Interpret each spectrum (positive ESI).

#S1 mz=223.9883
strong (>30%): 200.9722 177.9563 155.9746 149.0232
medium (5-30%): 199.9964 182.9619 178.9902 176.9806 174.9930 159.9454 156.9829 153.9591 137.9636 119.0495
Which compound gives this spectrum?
Reads as inorganic or metal-containing ion. Eluted at 6.9 min.

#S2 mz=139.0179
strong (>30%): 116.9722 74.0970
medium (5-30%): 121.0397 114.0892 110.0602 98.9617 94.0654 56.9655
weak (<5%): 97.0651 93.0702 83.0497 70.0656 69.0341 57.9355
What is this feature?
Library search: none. No formula scored well. Eluted at 6.9 min.

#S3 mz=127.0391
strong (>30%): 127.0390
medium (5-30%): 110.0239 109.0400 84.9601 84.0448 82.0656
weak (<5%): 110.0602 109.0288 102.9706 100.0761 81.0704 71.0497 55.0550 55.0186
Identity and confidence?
Ion formula C6H7O3+; adduct and structure open. This scan alone may not settle the call. Eluted at 7.0 min.

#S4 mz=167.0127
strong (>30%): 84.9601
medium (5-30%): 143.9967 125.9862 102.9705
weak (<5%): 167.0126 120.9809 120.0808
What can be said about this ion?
Reads as inorganic or metal-containing ion. Eluted at 7.0 min.

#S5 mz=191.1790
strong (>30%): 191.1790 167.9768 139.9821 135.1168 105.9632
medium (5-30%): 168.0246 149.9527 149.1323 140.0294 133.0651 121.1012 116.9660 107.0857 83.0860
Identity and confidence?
Best ion formula, uncertain: C14H23+. Eluted at 7.0 min.

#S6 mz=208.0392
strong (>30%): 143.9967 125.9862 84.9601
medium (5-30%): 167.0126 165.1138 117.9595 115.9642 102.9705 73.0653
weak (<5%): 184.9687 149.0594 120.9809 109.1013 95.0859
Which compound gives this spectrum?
Likely calcium adduct ion: CaC7H10N3O2+. Eluted at 7.0 min.

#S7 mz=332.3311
strong (>30%): 332.3307 [C23H42N+ precursor] 91.0546 [C7H7+]
medium (5-30%): 240.2683 [C16H34N+ loss of C7H8] 135.0027 58.0659 [C3H8N+]
weak (<5%): 308.8987 241.2715 191.1794 135.1169 [C10H15+] 119.0853 109.1013 95.0858 [C7H11+] 92.0578 57.0707
What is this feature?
Likely Benzyl-dimethyl-tetradecylammonium, CCCCCCCCCCCCCC[N+](C)(C)Cc1ccccc1 or a close isomer (C23H42N, [M]+). Class: Benzene and substituted derivatives. Eluted at 7.0 min.
Chance of each structure for C23H42N [M]+: Benzyl-dimethyl-tetradecylammonium, CCCCCCCCCCCCCC[N+](C)(C)Cc1ccccc1, p=0.81; none of these, p=0.19

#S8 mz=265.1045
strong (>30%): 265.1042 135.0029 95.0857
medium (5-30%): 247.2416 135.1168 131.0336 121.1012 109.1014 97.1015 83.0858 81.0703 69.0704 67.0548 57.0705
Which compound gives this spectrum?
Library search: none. No formula scored well. By mass alone: 135.1168 C10H15+, 121.1012 C9H13+, 109.1014 C8H13+, 97.1015 C7H13+, 95.0857 C7H11+, 83.0858 C6H11+, 81.0703 C6H9+, 69.0704 C5H9+, 67.0548 C5H7+, 57.0705 C4H9+. Eluted at 7.0 min.

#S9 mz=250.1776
strong (>30%): 250.1776 [C13H25NNaO2+ precursor]
medium (5-30%): 59.0498 [C3H7O+]
weak (<5%): 208.2066 193.1220 149.0232 134.0329 121.1015 [C9H13+] 109.1012 [C8H13+] 95.0858 [C7H11+] 95.0497 [C6H7O+] 83.0858 [C6H11+] 81.0702 [C6H9+] 69.0704 [C5H9+] 57.0705 [C4H9+]
Which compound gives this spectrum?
C13H25NNaO2+; most likely C13H25NO2 as [M+Na]+. No structure assigned. Another ion of the same compound would help confirm this. Eluted at 7.0 min.

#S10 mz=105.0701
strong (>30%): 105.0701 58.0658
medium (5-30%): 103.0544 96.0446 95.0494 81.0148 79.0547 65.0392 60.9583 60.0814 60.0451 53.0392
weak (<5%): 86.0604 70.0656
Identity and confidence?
Best ion formula, uncertain: C8H9+. This scan alone may not settle the call. Eluted at 7.0 min.

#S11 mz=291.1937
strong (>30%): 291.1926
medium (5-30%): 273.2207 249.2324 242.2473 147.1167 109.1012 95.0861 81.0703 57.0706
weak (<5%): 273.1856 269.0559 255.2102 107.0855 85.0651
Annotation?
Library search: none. No formula scored well. By mass alone: 147.1167 C11H15+, 109.1012 C8H13+, 107.0855 C8H11+, 95.0861 C7H11+, 85.0651 C5H9O+, 81.0703 C6H9+, 57.0706 C4H9+. Eluted at 7.0 min.

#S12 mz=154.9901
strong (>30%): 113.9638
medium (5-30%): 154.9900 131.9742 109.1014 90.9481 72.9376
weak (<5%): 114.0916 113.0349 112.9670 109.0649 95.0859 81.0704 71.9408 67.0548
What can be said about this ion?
Reads as inorganic or metal-containing ion. Eluted at 7.1 min.

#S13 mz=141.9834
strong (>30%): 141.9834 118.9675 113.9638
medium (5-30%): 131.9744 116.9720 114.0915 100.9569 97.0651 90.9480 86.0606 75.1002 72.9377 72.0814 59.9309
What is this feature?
Likely chromium adduct ion: CrC2H6N2O2+. Eluted at 7.1 min.

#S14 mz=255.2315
strong (>30%): 232.9279 195.1379 109.1013 [C8H13+] 95.0859 [C7H11+] 83.0860 [C6H11+] 81.0704 [C6H9+] 57.0706 [C4H9+]
medium (5-30%): 214.9174 204.9323 149.1323 135.1167 [C10H15+] 84.9602 71.0862 [C5H11+] 69.0704 [C5H9+]
Annotation?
Ion formula C16H31O2+; adduct and structure open. Class: Fatty Acyls. Eluted at 7.1 min.

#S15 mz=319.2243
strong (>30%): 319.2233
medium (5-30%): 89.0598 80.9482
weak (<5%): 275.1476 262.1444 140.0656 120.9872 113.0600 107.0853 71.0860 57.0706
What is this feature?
Ion formula C18H32NaO3+; adduct and structure open. Another ion of the same compound would help confirm this. Eluted at 7.1 min.

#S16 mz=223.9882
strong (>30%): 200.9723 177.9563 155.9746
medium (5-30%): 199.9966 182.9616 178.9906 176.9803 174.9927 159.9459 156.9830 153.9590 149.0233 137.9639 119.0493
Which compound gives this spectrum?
Reads as inorganic or metal-containing ion. Eluted at 7.1 min.

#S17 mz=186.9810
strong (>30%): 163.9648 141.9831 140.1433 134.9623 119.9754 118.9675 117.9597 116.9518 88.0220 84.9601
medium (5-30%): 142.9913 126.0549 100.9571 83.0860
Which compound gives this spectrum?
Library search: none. No formula scored well. Losses from the precursor: CO2 to 142.9913. Eluted at 7.1 min.

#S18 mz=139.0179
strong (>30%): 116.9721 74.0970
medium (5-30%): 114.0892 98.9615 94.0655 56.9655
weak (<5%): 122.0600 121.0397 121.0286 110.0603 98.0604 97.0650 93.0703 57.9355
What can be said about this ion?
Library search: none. No formula scored well. Eluted at 7.1 min.

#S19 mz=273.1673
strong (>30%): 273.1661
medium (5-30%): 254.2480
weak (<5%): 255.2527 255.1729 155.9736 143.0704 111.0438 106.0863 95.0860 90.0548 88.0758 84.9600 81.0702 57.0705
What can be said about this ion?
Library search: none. No formula scored well. By mass alone: 106.0863 C4H12NO2+, 95.0860 C7H11+, 88.0758 C4H10NO+, 81.0702 C6H9+, 57.0705 C4H9+. Eluted at 7.1 min.

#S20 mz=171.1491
strong (>30%): 171.1490 [C9H19N2O+ precursor] 89.0713 [C3H9N2O+ loss of C6H10] 72.0449 [C3H6NO+ loss of C6H13N]
medium (5-30%): 88.9530 83.0860 [C6H11+ loss of C3H8N2O]
weak (<5%): 153.0913 148.9770 130.9663 129.9790 126.0914 [C7H12NO+ loss of C2H7N] 106.9634 86.0968 69.0704 55.0550 [C4H7+]
What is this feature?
Tentatively 3-Cyclohexyl-1,1-dimethylurea, CN(C)C(=O)NC1CCCCC1 (C9H18N2O, [M+H]+). Eluted at 7.1 min.
Chance of each structure for C9H18N2O [M+H]+: 3-Cyclohexyl-1,1-dimethylurea, CN(C)C(=O)NC1CCCCC1, p=0.54; none of these, p=0.46

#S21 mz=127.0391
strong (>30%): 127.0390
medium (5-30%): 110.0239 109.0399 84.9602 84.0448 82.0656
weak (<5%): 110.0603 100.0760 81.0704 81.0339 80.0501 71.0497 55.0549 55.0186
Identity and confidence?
Ion formula C6H7O3+; adduct and structure open. This scan alone may not settle the call. Eluted at 7.1 min.

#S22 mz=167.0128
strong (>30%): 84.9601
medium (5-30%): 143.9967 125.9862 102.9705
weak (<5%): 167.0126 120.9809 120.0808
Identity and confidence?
Reads as inorganic or metal-containing ion. Eluted at 7.1 min.

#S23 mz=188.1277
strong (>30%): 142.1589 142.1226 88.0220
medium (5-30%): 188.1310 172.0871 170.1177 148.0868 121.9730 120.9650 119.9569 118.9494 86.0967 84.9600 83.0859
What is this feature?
C9H18NO3+; most likely C9H17NO3 as [M+H]+. No structure assigned. Eluted at 7.2 min.

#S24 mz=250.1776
strong (>30%): 250.1775 [C13H25NNaO2+ precursor]
medium (5-30%): 59.0498 [C3H7O+]
weak (<5%): 233.1901 232.0751 193.1222 149.0230 125.0898 121.1009 [C9H13+] 109.1012 [C8H13+] 95.0857 [C7H11+] 95.0494 [C6H7O+] 93.0700 [C7H9+] 81.0700 [C6H9+] 57.0705 [C4H9+]
Annotation?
Tentatively 13-aminotridec-8-enoic acid, NCCCCC=CCCCCCCC(=O)O or a related isomer (C13H25NO2, [M+Na]+). Class: Fatty Acyls. Another ion of the same compound would help confirm this. Eluted at 7.2 min.

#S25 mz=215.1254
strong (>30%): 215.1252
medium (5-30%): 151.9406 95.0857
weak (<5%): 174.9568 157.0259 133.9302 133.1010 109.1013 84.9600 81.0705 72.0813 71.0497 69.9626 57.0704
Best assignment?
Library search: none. No formula scored well. By mass alone: 72.0813 C4H10N+, 57.0704 C4H9+. Eluted at 7.2 min.

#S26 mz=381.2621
strong (>30%): 381.2606 [C20H38NaO5+ precursor]
medium (5-30%): 195.1227 [C8H19O5+] 171.0628 [C6H12NaO4+] 89.0599 80.9484
weak (<5%): 173.0784 [C6H14NaO4+] 167.9863 145.0426 133.0861 57.0708 [C4H9+]
What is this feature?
C20H38NaO5+; most likely C20H38O5 as [M+Na]+. No structure assigned. Eluted at 7.2 min.

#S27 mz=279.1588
strong (>30%): 149.0232 [C8H5O3+]
medium (5-30%): 80.9483 57.0705 [C4H9+]
weak (<5%): 279.1547 167.0337 150.0266 140.0344 109.1013 95.0859 93.0701 91.0544 90.9769 81.0702 71.0860
Which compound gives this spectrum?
Tentatively Dibutyl phthalate, CCCCOC(=O)c1ccccc1C(=O)OCCCC or a related isomer (C16H22O4, [M+H]+). Class: Benzene and substituted derivatives. Eluted at 7.2 min.
Chance of each structure for C16H22O4 [M+H]+: Dibutyl phthalate, CCCCOC(=O)c1ccccc1C(=O)OCCCC, p=0.65; Diisobutyl phthalate, CC(C)COC(=O)c1ccccc1C(=O)OCC(C)C, p=0.08; none of these, p=0.27

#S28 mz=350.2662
strong (>30%): 350.2661 [C19H37NNaO3+ precursor] 304.2607 [C18H35NNaO+ loss of CH2O2]
medium (5-30%): 305.2637 90.9770 69.9904
weak (<5%): 309.1741 282.9052 151.0959 95.0856 85.1015 80.9482 71.0860 [C5H11+] 57.0705
Annotation?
Best ion formula, uncertain: C19H37NNaO3+. Eluted at 7.3 min.

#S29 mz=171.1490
strong (>30%): 171.1490 [C9H19N2O+ precursor] 89.0713 [C3H9N2O+ loss of C6H10] 72.0449 [C3H6NO+ loss of C6H13N]
medium (5-30%): 88.9529 83.0859 [C6H11+ loss of C3H8N2O]
weak (<5%): 153.0905 148.9768 130.9663 126.0912 [C7H12NO+ loss of C2H7N] 106.9633 90.0747 86.0968 69.0704 55.0549 [C4H7+]
Annotation?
Tentatively 3-Cyclohexyl-1,1-dimethylurea, CN(C)C(=O)NC1CCCCC1 (C9H18N2O, [M+H]+). Eluted at 7.3 min.
Chance of each structure for C9H18N2O [M+H]+: 3-Cyclohexyl-1,1-dimethylurea, CN(C)C(=O)NC1CCCCC1, p=0.55; none of these, p=0.45

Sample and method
Instrument: Q Exactive
Preparation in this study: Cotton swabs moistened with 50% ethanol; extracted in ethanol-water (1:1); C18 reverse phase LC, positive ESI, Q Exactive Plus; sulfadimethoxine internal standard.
This injection: run type: standard; method: C18 positive ESI Q Exactive Plus
Data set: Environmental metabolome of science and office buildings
Tags: built environment
